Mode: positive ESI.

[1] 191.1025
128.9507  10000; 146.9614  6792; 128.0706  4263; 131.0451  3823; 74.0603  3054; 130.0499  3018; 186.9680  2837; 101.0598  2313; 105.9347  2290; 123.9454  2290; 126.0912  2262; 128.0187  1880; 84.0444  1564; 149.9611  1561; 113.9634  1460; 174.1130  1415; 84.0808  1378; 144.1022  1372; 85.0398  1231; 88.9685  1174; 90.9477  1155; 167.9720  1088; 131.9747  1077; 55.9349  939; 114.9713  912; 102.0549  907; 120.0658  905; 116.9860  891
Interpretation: Best ion formula, uncertain: C7H15N2O4+. Much of the strong signal is not assigned to this ion. Elutes at 0.3 min.

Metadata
Species: Mus musculus
Instrument: Q Exactive
Preparation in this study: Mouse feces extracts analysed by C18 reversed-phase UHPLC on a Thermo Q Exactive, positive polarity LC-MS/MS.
Material: feces
Genotype: wild type
Medium: low-fat diet
Study: SEED - Fpr1
Keywords: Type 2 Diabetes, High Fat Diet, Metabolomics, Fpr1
